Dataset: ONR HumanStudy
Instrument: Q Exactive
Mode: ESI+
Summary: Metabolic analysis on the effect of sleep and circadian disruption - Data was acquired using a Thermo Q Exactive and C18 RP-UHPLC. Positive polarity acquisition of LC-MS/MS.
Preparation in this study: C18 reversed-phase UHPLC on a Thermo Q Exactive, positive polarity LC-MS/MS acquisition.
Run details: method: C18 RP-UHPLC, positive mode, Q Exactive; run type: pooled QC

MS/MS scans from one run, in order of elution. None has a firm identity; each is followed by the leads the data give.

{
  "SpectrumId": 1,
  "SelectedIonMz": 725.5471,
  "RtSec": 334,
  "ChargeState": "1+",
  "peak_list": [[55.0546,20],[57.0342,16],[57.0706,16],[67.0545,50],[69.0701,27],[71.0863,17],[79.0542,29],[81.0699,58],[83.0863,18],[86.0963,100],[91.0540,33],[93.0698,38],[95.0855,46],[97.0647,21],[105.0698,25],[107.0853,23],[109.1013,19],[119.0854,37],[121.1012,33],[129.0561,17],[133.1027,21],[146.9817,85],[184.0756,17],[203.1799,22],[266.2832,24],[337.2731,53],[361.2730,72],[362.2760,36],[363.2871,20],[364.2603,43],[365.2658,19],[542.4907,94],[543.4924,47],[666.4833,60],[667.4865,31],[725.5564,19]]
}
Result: Unknown.

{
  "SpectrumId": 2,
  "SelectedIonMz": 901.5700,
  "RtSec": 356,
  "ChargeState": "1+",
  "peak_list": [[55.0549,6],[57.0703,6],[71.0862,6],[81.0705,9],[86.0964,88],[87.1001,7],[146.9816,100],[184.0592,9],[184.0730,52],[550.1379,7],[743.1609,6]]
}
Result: Unassigned.

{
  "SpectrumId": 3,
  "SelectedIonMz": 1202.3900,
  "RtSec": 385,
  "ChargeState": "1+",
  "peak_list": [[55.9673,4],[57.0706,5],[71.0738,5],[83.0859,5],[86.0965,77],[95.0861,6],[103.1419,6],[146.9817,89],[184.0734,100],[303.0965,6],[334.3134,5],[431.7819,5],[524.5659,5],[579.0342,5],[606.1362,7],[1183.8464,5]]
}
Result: No confident match or formula.

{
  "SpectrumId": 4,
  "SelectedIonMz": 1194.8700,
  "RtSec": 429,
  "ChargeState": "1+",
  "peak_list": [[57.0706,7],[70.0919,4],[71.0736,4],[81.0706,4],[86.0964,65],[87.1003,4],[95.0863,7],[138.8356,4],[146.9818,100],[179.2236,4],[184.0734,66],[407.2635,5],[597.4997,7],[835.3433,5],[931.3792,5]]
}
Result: Unassigned.

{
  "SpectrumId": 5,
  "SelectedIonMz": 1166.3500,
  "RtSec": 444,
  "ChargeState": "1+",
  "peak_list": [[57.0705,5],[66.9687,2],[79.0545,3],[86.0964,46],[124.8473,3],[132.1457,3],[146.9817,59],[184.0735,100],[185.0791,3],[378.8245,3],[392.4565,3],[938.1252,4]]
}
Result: Not annotated.

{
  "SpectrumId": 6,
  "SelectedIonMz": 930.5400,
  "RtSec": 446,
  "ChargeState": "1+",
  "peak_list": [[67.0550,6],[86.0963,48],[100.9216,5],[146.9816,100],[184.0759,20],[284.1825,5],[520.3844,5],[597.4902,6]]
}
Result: Unassigned.

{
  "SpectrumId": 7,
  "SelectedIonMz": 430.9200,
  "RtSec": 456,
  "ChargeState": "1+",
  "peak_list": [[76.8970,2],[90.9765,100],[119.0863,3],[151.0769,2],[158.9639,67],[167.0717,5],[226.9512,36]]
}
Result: Likely inorganic or metal-containing ion.
